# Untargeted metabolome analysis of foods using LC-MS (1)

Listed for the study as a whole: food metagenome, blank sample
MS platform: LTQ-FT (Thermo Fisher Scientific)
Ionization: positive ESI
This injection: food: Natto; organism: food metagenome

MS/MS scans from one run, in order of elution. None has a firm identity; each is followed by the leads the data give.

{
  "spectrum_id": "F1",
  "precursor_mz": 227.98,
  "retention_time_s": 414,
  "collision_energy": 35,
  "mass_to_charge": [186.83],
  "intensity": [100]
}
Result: Likely inorganic or metal-containing ion. (p = 0.65)

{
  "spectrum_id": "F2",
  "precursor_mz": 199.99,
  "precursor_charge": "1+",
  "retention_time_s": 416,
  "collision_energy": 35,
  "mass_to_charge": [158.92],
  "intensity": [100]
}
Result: Likely inorganic or metal-containing ion. (p = 0.65)

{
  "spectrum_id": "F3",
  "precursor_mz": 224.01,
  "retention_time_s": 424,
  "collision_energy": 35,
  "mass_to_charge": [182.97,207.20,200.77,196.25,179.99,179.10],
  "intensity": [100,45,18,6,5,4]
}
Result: Likely inorganic or metal-containing ion. A better scan would help confirm this. (p = 0.78) The spectrum may be mixed.

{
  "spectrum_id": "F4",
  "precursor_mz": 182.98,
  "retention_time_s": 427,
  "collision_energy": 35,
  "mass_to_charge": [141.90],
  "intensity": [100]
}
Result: Likely inorganic or metal-containing ion. (p = 0.65)

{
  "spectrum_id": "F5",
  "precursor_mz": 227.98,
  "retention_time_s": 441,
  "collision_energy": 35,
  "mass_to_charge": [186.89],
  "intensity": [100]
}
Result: Likely inorganic or metal-containing ion. (p = 0.65)

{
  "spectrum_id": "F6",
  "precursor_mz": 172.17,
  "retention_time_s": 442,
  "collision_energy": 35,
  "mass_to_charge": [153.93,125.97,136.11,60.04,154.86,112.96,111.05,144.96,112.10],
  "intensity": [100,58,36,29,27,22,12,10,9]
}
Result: Ion formula probably C10H22NO+. The spectrum may be mixed.

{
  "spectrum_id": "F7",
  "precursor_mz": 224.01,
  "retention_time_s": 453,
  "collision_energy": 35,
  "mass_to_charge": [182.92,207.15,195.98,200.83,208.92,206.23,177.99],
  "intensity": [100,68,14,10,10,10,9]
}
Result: Likely inorganic or metal-containing ion. A better scan would help confirm this. (p = 0.78) The spectrum may be mixed.

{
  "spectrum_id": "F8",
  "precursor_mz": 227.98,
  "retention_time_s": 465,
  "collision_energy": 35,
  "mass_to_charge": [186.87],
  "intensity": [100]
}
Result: Likely inorganic or metal-containing ion. A better scan would help confirm this. (p = 0.78)

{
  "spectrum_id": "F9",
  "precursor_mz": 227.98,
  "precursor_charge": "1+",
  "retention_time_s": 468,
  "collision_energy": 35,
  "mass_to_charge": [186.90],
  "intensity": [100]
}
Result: Likely inorganic or metal-containing ion. A better scan would help confirm this. (p = 0.77)

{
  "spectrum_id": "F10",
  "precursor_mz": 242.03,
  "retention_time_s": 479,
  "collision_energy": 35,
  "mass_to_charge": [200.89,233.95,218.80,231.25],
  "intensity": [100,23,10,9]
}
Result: Likely inorganic or metal-containing ion. (p = 0.65)

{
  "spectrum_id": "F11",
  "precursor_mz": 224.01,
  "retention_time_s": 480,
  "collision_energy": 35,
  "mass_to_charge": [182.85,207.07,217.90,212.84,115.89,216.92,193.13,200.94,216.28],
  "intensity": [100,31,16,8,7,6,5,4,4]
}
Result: Likely inorganic or metal-containing ion. A better scan would help confirm this. (p = 0.78)

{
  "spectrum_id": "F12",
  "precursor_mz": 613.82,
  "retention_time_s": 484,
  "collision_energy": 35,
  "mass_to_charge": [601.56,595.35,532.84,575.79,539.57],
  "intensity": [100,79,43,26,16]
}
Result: Likely inorganic or metal-containing ion. (p = 0.65)

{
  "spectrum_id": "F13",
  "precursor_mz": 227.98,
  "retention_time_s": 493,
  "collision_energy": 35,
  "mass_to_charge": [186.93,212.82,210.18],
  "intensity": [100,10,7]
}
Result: Likely inorganic or metal-containing ion. A better scan would help confirm this. (p = 0.78)

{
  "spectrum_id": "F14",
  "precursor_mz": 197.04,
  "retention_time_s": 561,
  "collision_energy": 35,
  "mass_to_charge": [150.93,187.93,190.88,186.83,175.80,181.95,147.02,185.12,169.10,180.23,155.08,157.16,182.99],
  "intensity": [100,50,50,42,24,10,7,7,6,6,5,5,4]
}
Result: Likely inorganic or metal-containing ion. (p = 0.65)

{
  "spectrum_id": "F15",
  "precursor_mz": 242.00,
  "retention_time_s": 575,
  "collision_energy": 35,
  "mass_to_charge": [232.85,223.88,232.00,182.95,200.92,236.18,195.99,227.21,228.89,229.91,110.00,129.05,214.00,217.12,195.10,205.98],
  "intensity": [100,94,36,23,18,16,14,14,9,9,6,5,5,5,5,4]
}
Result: Likely inorganic or metal-containing ion. A better scan would help confirm this. (p = 0.78)

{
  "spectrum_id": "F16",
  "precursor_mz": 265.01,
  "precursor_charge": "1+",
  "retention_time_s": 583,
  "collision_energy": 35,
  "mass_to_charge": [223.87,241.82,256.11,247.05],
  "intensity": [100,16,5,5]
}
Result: Likely inorganic or metal-containing ion. (p = 0.65)

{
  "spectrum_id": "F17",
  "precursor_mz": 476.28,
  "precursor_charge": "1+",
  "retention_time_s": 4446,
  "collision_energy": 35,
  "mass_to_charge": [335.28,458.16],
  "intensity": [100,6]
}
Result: Ion formula probably C23H43NO7P+. A better scan would help confirm this.

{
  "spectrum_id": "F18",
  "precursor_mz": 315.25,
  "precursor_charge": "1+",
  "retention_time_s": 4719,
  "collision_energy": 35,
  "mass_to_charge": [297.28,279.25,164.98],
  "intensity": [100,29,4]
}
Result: Ion formula probably C18H35O4+. Another ion of the same compound would help confirm this.

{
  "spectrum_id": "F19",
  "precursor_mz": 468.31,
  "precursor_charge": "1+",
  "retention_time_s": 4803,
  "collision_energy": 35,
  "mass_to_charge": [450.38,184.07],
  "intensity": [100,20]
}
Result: Ion formula probably C22H47NO7P+. A better scan would help confirm this.

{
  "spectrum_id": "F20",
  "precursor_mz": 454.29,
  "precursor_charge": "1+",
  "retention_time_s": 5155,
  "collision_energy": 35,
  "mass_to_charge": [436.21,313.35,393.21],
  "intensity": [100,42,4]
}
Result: Ion formula probably C21H45NO7P+.

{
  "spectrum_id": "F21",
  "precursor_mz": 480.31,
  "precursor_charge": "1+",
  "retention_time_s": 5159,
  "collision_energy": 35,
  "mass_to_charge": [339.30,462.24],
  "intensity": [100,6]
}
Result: Ion formula probably C23H47NO7P+. A better scan would help confirm this.

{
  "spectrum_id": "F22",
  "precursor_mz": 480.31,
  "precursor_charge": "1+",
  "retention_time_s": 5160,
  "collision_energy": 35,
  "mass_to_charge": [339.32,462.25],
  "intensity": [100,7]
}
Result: Ion formula probably C23H47NO7P+. A better scan would help confirm this. (p = 0.70)
